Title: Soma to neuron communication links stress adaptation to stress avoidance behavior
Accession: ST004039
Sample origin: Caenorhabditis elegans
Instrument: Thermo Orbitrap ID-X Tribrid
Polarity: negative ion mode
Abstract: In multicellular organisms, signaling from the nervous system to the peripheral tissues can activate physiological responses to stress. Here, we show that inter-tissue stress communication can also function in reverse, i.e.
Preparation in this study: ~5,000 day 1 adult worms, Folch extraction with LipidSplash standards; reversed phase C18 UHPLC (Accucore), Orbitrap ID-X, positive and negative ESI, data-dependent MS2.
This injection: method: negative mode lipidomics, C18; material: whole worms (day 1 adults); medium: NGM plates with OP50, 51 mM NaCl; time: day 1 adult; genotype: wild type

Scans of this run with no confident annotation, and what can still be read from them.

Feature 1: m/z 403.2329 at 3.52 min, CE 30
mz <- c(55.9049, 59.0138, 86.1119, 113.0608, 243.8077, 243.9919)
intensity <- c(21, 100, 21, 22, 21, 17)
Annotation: Tentative composition C20H35O8-. (p = 0.65) The spectrum may be mixed.

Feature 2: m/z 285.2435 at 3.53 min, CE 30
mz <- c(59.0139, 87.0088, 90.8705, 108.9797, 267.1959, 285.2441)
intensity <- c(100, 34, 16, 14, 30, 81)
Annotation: Tentative composition C17H33O3-. A better scan would help confirm this. (p = 0.89) The spectrum may be mixed.

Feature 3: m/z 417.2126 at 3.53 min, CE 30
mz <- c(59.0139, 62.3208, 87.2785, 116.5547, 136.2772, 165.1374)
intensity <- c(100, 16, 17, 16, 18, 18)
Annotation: Composition C20H33O9-; not identified further. A better scan would help confirm this. (p = 0.95) The spectrum may be mixed.

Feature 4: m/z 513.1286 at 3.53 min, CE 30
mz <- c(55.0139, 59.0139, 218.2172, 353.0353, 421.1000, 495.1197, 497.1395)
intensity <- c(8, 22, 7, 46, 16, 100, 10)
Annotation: Losses from the precursor: H2O to 495.1197.

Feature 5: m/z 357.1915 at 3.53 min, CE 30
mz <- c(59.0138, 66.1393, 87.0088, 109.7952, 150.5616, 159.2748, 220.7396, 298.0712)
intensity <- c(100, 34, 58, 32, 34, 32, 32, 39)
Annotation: Tentative composition C18H29O7-. Much of the strong signal is not assigned to this ion. The spectrum may be mixed.

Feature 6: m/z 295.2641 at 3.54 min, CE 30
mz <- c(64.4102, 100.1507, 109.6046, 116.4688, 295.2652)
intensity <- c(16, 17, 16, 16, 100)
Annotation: Composition C19H35O2-; not identified further. A better scan would help confirm this.

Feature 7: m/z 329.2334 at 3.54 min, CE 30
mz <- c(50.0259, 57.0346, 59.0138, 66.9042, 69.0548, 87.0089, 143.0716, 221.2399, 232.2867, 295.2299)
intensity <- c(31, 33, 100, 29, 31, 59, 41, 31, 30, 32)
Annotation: Tentative composition C18H33O5-. A better scan would help confirm this. (p = 0.88) The spectrum may be mixed.

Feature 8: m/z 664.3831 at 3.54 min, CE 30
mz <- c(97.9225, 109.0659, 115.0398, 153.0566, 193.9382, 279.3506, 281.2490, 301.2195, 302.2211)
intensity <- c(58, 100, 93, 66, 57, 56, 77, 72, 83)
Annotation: A weak lead: PC 24:2;O3, C32H60NO11P, [M-H]-. A better scan would help confirm this. (p = 0.68)

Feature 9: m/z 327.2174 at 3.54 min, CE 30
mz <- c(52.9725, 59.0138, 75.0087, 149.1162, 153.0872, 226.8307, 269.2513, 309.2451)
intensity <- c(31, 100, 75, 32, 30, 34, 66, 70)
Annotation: Tentative composition C18H31O5-. A better scan would help confirm this. The spectrum may be mixed.

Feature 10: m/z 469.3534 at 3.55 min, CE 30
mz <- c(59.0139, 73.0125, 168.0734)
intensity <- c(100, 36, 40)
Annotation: Tentative composition C27H49O6-. A better scan would help confirm this. (p = 0.85) The spectrum may be mixed.

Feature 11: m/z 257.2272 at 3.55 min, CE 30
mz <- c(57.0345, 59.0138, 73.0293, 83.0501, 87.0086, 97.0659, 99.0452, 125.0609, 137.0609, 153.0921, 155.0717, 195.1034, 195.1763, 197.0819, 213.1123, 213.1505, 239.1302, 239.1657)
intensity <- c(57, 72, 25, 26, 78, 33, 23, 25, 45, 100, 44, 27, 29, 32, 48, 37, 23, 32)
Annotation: No confident match or formula.

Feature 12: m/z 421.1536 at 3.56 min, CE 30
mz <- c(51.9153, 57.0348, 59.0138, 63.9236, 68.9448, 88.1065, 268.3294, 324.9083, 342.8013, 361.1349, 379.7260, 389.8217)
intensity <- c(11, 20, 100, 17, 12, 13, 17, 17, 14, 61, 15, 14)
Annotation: No confident match or formula.

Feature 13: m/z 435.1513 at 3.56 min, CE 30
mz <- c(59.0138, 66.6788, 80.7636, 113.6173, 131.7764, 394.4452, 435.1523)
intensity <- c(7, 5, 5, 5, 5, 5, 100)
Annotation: Tentative composition C18H27O12-. A better scan would help confirm this.

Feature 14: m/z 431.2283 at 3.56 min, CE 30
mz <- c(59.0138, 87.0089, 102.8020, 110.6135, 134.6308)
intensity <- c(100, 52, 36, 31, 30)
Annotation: Tentative composition C21H35O9-. (p = 0.57)

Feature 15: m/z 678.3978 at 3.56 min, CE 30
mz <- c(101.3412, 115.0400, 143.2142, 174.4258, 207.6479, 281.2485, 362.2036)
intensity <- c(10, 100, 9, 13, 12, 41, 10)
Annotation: Tentative composition C33H61NO11P-. Likely class: Glycerophospholipids. A better scan would help confirm this. (p = 0.69)
